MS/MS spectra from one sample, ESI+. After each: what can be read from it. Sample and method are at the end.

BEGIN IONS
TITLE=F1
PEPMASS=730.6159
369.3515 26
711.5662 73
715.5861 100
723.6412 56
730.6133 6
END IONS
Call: Ion formula C49H80NO3+; adduct and structure open. This scan alone may not settle the call. Some main peaks are unassigned, so the spectrum may be mixed. tR 549 s.

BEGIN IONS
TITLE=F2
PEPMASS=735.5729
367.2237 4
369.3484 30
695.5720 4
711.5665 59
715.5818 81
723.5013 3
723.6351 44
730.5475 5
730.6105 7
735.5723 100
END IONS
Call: Tentative composition C49H76NaO3+. This ion alone may not settle the call. tR 549 s.

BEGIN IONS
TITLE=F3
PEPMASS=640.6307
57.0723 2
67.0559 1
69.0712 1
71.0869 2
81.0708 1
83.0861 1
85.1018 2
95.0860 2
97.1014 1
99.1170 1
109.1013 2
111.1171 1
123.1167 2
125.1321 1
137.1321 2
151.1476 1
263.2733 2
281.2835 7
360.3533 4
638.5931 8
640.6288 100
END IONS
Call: Small ions: 151.1476 C11H19+, 137.1321 C10H17+, 125.1321 C9H17+, 123.1167 C9H15+, 111.1171 C8H15+, 109.1013 C8H13+, 99.1170 C7H15+, 97.1014 C7H13+, 95.0860 C7H11+, 85.1018 C6H13+, 83.0861 C6H11+, 81.0708 C6H9+. tR 550 s.

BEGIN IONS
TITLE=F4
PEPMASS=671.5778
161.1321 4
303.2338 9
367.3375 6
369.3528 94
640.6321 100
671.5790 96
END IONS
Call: Ion formula C47H75O2+; adduct and structure open. tR 550 s.

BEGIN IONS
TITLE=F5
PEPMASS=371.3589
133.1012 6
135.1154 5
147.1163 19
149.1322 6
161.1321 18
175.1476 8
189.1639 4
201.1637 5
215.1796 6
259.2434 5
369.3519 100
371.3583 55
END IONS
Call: Small ions: 161.1321 C12H17+, 149.1322 C11H17+, 147.1163 C11H15+, 133.1012 C10H13+. tR 553 s.

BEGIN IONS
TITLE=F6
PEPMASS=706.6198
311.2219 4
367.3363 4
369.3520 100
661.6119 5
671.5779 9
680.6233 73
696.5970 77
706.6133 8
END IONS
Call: Likely the lipid CE 20:4;O (C47H76O3, [M+NH4]+). Some main peaks are unassigned, so the spectrum may be mixed. tR 553 s.

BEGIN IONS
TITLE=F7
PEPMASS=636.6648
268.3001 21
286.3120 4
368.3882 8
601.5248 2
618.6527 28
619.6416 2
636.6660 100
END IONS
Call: [M+H]+ of C42H85NO2; a weak lead is N-[(2S,3R)-3-hydroxyoctadecan-2-yl]tetracosanamide, CCCCCCCCCCCCCCCCCCCCCCCC(=O)NC(C)C(O)CCCCCCCCCCCCCCC or something close to it. Confidence 0.53. tR 558 s.
Ranked candidates for C42H85NO2 [M+H]+: N-[(2S,3R)-3-hydroxyoctadecan-2-yl]tetracosanamide, CCCCCCCCCCCCCCCCCCCCCCCC(=O)NC(C)C(O)CCCCCCCCCCCCCCC: 0.53; N-(1-hydroxyoctadecan-2-yl)tetracosanamide, CCCCCCCCCCCCCCCCCCCCCCCC(=O)NC(CO)CCCCCCCCCCCCCCCC: 0.05; something else: 0.42
Peak formulas, by exact mass: m/z 268.3001 C18H38N+; m/z 286.3120 C18H40NO+; m/z 368.3882 C24H50NO+; m/z 618.6527 C42H84NO+ (loss of H2O); m/z 619.6416 C42H83O2+ (loss of NH3); m/z 636.6660 precursor

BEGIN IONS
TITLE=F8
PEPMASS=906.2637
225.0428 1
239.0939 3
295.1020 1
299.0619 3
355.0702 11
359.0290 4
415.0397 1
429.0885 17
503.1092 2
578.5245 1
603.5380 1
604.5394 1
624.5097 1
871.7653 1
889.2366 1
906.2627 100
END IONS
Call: Reads as siloxane background ion. Confidence 0.95. tR 561 s.

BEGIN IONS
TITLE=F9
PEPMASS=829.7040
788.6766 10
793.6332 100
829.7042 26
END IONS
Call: Ion formula C51H93N2O6+; adduct and structure open. This ion alone may not settle the call. Some main peaks are unassigned, so the spectrum may be mixed. tR 564 s.

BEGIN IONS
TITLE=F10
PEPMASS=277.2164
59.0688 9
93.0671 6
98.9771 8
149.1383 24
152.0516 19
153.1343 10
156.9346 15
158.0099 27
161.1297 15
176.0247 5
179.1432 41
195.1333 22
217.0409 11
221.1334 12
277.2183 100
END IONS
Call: Tentative composition C18H29O2+. This ion alone may not settle the call. tR 565 s.

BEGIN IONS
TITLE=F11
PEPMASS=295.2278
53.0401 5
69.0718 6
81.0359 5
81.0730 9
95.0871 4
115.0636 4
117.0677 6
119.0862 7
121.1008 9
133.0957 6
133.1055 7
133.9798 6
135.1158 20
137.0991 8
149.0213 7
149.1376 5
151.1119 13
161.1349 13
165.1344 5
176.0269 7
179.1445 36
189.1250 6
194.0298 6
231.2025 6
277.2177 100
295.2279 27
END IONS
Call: C18H31O3+; most likely C18H30O3 as [M+H]+. No structure assigned. This scan alone may not settle the call. Confidence 0.82. tR 565 s.
Peak formulas, by exact mass: m/z 119.0862 C9H11+; m/z 121.1008 C9H13+; m/z 135.1158 C10H15+; m/z 151.1119 C10H15O+; m/z 277.2177 C18H29O2+ (loss of H2O); m/z 295.2279 precursor

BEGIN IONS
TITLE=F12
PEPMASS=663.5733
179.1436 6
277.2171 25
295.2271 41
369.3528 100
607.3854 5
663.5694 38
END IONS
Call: C45H75O3+; most likely C45H74O3 as [M+H]+. No structure assigned. Class: Steroids and steroid derivatives. Confidence 0.99. tR 566 s.
Ranked candidates for C45H74O3 [M+H]+: CCCCCc1oc(CCCCCCC(=O)OC2CCC3(C)C(=CCC4C3CCC3(C)C(C(C)CCCC(C)C)CCC43)C2)c(C)c1C: 0.14; something else: 0.86
Peak formulas, by exact mass: m/z 179.1436 C12H19O+; m/z 277.2171 C18H29O2+; m/z 295.2271 C18H31O3+; m/z 369.3528 C27H45+; m/z 663.5694 precursor

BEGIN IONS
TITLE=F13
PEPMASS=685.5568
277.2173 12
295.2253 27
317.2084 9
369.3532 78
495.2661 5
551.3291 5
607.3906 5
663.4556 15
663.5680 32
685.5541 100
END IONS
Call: C45H74NaO3+; most likely C45H74O3 as [M+Na]+. No structure assigned. Class: Steroids and steroid derivatives. Confidence 0.81. tR 566 s.
Peak formulas, by exact mass: m/z 277.2173 C18H29O2+; m/z 369.3532 C27H45+; m/z 685.5541 precursor

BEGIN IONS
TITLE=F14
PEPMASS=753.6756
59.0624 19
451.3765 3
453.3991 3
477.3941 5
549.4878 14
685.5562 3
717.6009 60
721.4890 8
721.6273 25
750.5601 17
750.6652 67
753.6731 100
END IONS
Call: Ion formula C45H89N2O6+; adduct and structure open. This ion alone may not settle the call. Some main peaks are unassigned, so the spectrum may be mixed. tR 567 s.

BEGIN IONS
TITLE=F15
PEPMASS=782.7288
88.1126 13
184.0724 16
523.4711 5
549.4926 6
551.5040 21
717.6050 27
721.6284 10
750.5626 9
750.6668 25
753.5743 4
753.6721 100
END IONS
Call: Tentative composition C48H96NO6+. tR 567 s.

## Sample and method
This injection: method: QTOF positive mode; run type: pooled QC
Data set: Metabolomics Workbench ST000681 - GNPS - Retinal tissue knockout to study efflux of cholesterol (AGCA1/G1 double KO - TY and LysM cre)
